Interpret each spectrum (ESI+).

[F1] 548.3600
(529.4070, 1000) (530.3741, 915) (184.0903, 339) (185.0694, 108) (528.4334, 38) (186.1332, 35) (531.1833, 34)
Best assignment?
Ion formula probably C28H53NO7P+. What was isolated is the M+2 isotope of that ion. Retention time: 7.3 min.

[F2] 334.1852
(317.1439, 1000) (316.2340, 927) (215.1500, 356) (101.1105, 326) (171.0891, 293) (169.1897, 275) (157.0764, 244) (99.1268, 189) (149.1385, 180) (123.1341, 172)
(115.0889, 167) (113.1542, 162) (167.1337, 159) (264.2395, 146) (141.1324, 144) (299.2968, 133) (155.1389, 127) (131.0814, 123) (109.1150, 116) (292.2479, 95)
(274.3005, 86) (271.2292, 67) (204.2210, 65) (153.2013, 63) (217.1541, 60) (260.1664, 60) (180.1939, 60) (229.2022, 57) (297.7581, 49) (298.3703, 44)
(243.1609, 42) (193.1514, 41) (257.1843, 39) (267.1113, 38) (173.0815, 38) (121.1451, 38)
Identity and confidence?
Ion formula C15H28NO7+; adduct and structure open. A better scan would help confirm this. Retention time: 7.3 min.

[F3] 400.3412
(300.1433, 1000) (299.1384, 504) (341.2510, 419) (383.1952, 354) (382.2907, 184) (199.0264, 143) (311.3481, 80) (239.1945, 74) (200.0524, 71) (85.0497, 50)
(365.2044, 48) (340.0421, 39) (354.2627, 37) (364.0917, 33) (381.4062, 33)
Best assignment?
Ion formula probably C23H46NO4+. Some main peaks are unassigned, so the spectrum may be mixed. Retention time: 7.4 min.

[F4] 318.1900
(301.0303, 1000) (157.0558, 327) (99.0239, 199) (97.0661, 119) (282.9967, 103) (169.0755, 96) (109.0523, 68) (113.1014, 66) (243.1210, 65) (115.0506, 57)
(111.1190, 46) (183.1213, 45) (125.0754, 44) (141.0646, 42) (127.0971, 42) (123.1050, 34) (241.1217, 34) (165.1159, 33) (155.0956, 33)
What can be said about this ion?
Ion formula C15H28NO6+; adduct and structure open. A better scan would help confirm this. Retention time: 7.4 min.

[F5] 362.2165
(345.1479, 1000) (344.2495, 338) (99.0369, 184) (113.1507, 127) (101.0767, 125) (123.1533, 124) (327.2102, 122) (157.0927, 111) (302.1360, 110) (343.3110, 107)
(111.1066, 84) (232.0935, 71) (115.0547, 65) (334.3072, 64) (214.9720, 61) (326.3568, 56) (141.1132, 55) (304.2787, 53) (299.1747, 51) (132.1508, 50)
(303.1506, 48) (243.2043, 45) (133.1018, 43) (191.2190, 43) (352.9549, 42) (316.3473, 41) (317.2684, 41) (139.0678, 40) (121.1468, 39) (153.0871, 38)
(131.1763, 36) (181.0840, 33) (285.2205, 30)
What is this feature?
Ion formula C17H32NO7+; adduct and structure open. A better scan would help confirm this. Retention time: 7.5 min.

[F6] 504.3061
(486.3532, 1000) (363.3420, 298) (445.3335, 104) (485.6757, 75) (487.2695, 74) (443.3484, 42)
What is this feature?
Ion formula C25H47NO7P+; adduct and structure open. A better scan would help confirm this. Some main peaks are unassigned, so the spectrum may be mixed. Retention time: 7.5 min.

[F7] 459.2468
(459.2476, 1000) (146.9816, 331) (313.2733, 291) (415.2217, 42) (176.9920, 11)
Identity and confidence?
[M+Na]+ of C21H41O7P; a weak lead is C=COP(=O)(O)OCC(O)COC(=O)CCCCCCCCCCCCCCC or something close to it. Retention time: 7.6 min.
Assigned peaks: 459.2476 C21H41NaO7P+ (precursor); 313.2733 C19H37O3+; 146.9816 C2H5NaO4P+
Candidates for C21H41O7P [M+Na]+, with the chance of each: C=COP(=O)(O)OCC(O)COC(=O)CCCCCCCCCCCCCCC 25%; CCCCCCCCCCCCCCCC(=O)OCC(O)COP1(=O)OCCO1 (in silico) 10%; none of these 65%

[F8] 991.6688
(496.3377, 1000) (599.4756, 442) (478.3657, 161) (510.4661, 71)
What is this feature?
Ion formula C48H101N2O14P2+; adduct and structure open. A better scan would help confirm this. Retention time: 7.7 min.
Assigned peaks: 599.4756 C30H68N2O7P+; 510.4661 C35H60NO+; 496.3377 C24H51NO7P+

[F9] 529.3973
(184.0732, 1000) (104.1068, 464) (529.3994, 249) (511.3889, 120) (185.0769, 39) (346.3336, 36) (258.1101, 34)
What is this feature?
Mass differences fit H2O to 511.3889. By mass alone: 104.1068 C5H14NO+. Possible markers: 104.1068 (choline). Retention time: 7.7 min.

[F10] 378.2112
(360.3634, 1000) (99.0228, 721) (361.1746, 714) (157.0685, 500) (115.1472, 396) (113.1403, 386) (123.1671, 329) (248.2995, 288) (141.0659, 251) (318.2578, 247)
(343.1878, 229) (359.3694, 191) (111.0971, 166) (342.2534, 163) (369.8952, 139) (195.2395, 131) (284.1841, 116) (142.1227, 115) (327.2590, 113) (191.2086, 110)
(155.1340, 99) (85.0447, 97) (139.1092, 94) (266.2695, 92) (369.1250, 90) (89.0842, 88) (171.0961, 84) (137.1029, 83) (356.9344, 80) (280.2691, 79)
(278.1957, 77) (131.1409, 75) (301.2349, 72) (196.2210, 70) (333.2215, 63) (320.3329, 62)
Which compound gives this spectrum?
By mass alone: 142.1227 C8H16NO+, 141.0659 C6H9N2O2+, 115.1472 C8H19+. Retention time: 7.7 min.

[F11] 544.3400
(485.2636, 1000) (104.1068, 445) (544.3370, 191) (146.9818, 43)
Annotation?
Probably LPC 20:4, C28H50NO7P, as [M+H]+. Retention time: 7.8 min.
Assigned peaks: 544.3370 C28H51NO7P+ (precursor); 485.2636 C25H42O7P+ (C3H9N lost); 104.1068 C5H14NO+

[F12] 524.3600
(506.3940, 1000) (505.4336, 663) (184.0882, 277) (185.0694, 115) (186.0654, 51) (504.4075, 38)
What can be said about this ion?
Ion formula C26H53NO7P+; adduct and structure open. What was isolated is the M+2 isotope of that ion. Retention time: 7.8 min.

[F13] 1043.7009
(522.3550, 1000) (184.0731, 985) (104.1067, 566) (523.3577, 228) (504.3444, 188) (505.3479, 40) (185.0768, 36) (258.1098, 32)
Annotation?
Ion formula C52H105N2O14P2+; adduct and structure open. Class: Glycerophospholipids. Retention time: 7.8 min.
Assigned peaks: 184.0731 C5H15NO4P+; 104.1067 C5H14NO+

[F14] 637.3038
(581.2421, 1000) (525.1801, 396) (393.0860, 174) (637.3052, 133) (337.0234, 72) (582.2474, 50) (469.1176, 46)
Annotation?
Ion formula probably C33H51O8P2+. This ion alone may not settle the call. Retention time: 7.9 min.
Assigned peaks: 637.3052 C33H51O8P2+ (precursor); 581.2421 C29H43O8P2+ (C4H8 lost); 525.1801 C25H35O8P2+; 469.1176 C21H27O8P2+; 393.0860 C15H23O8P2+; 337.0234 C11H15O8P2+

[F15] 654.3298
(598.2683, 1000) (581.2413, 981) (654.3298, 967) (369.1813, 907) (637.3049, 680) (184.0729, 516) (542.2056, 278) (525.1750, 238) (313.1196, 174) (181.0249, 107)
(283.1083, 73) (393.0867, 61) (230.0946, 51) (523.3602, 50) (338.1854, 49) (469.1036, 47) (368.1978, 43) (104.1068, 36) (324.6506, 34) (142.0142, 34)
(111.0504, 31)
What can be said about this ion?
Ion formula probably C33H54NO8P2+. A better scan would help confirm this. Retention time: 7.9 min.
Assigned peaks: 654.3298 C33H54NO8P2+ (precursor); 637.3049 C33H51O8P2+ (NH3 lost); 598.2683 C29H46NO8P2+ (C4H8 lost); 581.2413 C29H43O8P2+ (C4H11N lost); 542.2056 C25H38NO8P2+; 393.0867 C15H23O8P2+; 369.1813 C19H30O5P+; 368.1978 C19H31NO4P+; 313.1196 C15H22O5P+; 283.1083 C14H20O4P+; 184.0729 C5H15NO4P+; 181.0249 C5H10O5P+

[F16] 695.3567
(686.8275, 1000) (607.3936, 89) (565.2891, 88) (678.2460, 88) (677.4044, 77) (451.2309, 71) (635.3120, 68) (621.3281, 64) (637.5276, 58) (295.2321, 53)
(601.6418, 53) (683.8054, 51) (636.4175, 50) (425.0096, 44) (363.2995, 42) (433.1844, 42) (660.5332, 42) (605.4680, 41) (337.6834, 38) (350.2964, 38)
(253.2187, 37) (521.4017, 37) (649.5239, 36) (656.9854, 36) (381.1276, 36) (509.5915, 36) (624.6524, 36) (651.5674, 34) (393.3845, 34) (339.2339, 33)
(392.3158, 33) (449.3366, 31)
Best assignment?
Ion formula probably C35H57N2O8P2+. This ion alone may not settle the call. Retention time: 8.0 min.

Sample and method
Organism: Homo sapiens
MS platform: LTQ Velos ETD
This injection: method: LC-MS/MS lipidomics, positive mode; material: blood plasma
Data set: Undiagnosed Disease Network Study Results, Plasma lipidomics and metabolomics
